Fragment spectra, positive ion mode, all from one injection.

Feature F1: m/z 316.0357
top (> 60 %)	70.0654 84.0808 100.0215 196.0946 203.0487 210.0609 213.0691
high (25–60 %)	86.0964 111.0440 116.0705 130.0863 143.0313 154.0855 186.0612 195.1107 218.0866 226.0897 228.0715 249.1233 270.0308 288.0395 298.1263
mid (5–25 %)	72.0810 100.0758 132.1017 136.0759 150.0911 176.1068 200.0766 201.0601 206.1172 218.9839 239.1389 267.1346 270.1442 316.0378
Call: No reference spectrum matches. No formula scored well. Neutral losses: CH2O2 to 270.0308. Low-mass fragments fit 111.0440 C6H7O2+, 100.0758 C5H10NO+, 86.0964 C5H12N+, 84.0808 C5H10N+, 72.0810 C4H10N+, 70.0654 C4H8N+. Observed at 0.4 min.

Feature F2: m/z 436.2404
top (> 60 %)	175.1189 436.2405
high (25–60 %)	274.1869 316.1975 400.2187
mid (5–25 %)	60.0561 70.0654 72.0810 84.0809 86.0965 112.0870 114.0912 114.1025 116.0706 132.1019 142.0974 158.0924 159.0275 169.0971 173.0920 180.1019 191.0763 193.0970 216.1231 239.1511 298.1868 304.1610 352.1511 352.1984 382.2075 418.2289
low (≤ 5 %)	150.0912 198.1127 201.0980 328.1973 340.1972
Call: C17H34N5O8+; most likely C17H33N5O8 as [M+H]+. No structure assigned. Class: Carboxylic acids and derivatives. Observed at 0.4 min.
Annotated peaks: m/z 70.0654 C4H8N+; m/z 72.0810 C4H10N+; m/z 84.0809 C5H10N+; m/z 86.0965 C5H12N+; m/z 112.0870 C5H10N3+; m/z 114.0912 C6H12NO+; m/z 114.1025 C5H12N3+; m/z 116.0706 C5H10NO2+; m/z 132.1019 C6H14NO2+; m/z 142.0974 C6H12N3O+; m/z 150.0912 C9H12NO+; m/z 158.0924 C6H12N3O2+; m/z 169.0971 C8H13N2O2+; m/z 173.0920 C7H13N2O3+; m/z 175.1189 C6H15N4O2+; m/z 180.1019 C10H14NO2+; m/z 193.0970 C10H13N2O2+; m/z 198.1127 C10H16NO3+; m/z 201.0980 C7H13N4O3+; m/z 216.1231 C10H18NO4+; m/z 239.1511 C11H19N4O2+; m/z 274.1869 C11H24N5O3+; m/z 304.1610 C11H22N5O5+; m/z 316.1975 C13H26N5O4+; m/z 352.1984 C16H26N5O4+ (loss of CH8O4); m/z 382.2075 C17H28N5O5+ (loss of 3 H2O); m/z 400.2187 C17H30N5O6+ (loss of 2 H2O); m/z 418.2289 C17H32N5O7+ (loss of H2O); m/z 436.2405 C17H34N5O8+ precursor

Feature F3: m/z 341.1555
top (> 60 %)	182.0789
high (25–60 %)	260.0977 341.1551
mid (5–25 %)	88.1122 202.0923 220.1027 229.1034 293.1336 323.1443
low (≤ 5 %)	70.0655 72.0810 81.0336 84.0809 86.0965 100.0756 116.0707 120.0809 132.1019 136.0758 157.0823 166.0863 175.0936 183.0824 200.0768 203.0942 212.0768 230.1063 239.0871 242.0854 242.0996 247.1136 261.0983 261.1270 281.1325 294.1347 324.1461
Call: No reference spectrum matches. Candidate ion formulas, none certain: C12H25N2O9+ (72% of fragment height). Top candidate: [M+H]+ of C12H24N2O9. Assuming C12H25N2O9+: main product ions: 323.1443 C12H23N2O8+, 293.1336 C11H21N2O7+, 260.0977 C7H18NO9+, 229.1034 C6H17N2O7+, 132.1019 C6H14NO2+, 88.1122 C5H14N+, 86.0965 C5H12N+. Observed at 0.5 min.

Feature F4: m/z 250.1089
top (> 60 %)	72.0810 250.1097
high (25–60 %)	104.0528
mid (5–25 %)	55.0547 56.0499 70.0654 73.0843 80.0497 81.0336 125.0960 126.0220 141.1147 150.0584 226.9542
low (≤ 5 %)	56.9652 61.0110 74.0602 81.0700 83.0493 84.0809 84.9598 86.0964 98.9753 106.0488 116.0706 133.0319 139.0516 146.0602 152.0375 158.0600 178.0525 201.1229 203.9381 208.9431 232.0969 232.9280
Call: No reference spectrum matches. No formula scored well. Low-mass fragments fit 125.0960 C8H13O+, 81.0336 C5H5O+, 80.0497 C5H6N+, 72.0810 C4H10N+, 70.0654 C4H8N+, 56.0499 C3H6N+, 55.0547 C4H7+. Observed at 0.6 min.

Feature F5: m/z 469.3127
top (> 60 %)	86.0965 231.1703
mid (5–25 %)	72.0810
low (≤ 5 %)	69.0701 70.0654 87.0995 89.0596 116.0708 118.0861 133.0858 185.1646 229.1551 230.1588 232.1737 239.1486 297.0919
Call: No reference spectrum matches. Candidate ion formulas, none certain: C21H45N2O9+ (86% of fragment height). Low-mass fragments fit 86.0965 C5H12N+, 72.0810 C4H10N+. Observed at 0.8 min.

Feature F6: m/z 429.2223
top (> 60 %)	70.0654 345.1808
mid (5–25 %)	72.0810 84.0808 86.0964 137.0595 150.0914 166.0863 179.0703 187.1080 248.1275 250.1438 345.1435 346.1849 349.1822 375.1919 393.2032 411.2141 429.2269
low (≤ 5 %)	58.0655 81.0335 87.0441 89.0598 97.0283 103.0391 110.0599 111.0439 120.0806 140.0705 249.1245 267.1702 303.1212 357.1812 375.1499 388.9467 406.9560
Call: C20H33N2O8+; most likely C20H32N2O8 as [M+H]+. No structure assigned. Class: Phenols. Observed at 1.0 min.
Ranked candidates for C20H32N2O8 [M+H]+: COc1cc(CCC(=O)NCCCCNCC(=O)C(O)C(O)C(O)CO)ccc1O (in silico): 0.22; none of these: 0.78
Annotated peaks: m/z 70.0654 C4H8N+; m/z 72.0810 C4H10N+; m/z 81.0335 C5H5O+; m/z 84.0808 C5H10N+; m/z 86.0964 C5H12N+; m/z 103.0391 C4H7O3+; m/z 120.0806 C8H10N+; m/z 137.0595 C8H9O2+; m/z 150.0914 C9H12NO+; m/z 166.0863 C9H12NO2+; m/z 179.0703 C10H11O3+; m/z 187.1080 C8H15N2O3+; m/z 248.1275 C14H18NO3+; m/z 250.1438 C14H20NO3+; m/z 267.1702 C14H23N2O3+; m/z 345.1435 C18H21N2O5+ (loss of C2H12O3); m/z 345.1808 C19H25N2O4+ (loss of CH8O4); m/z 375.1919 C20H27N2O5+ (loss of 3 H2O); m/z 393.2032 C20H29N2O6+ (loss of 2 H2O); m/z 411.2141 C20H31N2O7+ (loss of H2O); m/z 429.2269 C20H33N2O8+ precursor

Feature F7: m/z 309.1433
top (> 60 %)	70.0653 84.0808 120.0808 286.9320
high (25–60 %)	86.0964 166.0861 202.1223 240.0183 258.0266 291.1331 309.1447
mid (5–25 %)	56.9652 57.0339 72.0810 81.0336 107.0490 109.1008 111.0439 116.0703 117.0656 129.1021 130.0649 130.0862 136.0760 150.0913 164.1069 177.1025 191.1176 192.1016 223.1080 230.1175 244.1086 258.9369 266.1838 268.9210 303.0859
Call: Tentative composition C15H21N2O5+. The call may need more than this one scan. Observed at 1.0 min.
Annotated peaks: m/z 57.0339 C3H5O+; m/z 70.0653 C4H8N+; m/z 72.0810 C4H10N+; m/z 81.0336 C5H5O+; m/z 84.0808 C5H10N+; m/z 86.0964 C5H12N+; m/z 107.0490 C7H7O+; m/z 109.1008 C8H13+; m/z 111.0439 C6H7O2+; m/z 116.0703 C5H10NO2+; m/z 117.0656 C4H9N2O2+; m/z 120.0808 C8H10N+; m/z 129.1021 C6H13N2O+; m/z 130.0649 C9H8N+; m/z 130.0862 C6H12NO2+; m/z 136.0760 C8H10NO+; m/z 150.0913 C9H12NO+; m/z 164.1069 C10H14NO+; m/z 166.0861 C9H12NO2+; m/z 177.1025 C10H13N2O+; m/z 191.1176 C11H15N2O+; m/z 192.1016 C11H14NO2+; m/z 202.1223 C13H16NO+; m/z 223.1080 C11H15N2O3+ (loss of C4H6O2); m/z 230.1175 C14H16NO2+ (loss of CH5NO3); m/z 291.1331 C15H19N2O4+ (loss of H2O); m/z 309.1447 C15H21N2O5+ precursor

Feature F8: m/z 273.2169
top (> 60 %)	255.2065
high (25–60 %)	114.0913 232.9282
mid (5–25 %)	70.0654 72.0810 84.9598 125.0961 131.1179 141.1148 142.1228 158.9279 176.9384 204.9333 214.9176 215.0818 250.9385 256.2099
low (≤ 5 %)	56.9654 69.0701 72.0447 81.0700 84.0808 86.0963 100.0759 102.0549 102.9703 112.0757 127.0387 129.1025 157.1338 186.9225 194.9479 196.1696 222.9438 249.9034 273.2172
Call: C14H29N2O3+; most likely C14H28N2O3 as [M+H]+. No structure assigned. Observed at 1.6 min.
Annotated peaks: m/z 70.0654 C4H8N+; m/z 72.0810 C4H10N+; m/z 84.0808 C5H10N+; m/z 86.0963 C5H12N+; m/z 114.0913 C6H12NO+; m/z 125.0961 C8H13O+; m/z 127.0387 C6H7O3+; m/z 129.1025 C6H13N2O+; m/z 131.1179 C6H15N2O+; m/z 142.1228 C8H16NO+; m/z 255.2065 C14H27N2O2+ (loss of H2O); m/z 273.2172 C14H29N2O3+ precursor

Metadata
Species: Homo sapiens
Acquired on: Q Exactive
Study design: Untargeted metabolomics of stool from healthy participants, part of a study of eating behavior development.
Material: stool
Method: C18 RP-UHPLC, Q Exactive, positive mode
Clinical group: healthy
Extract: ethanol-water (9:1)
Dataset: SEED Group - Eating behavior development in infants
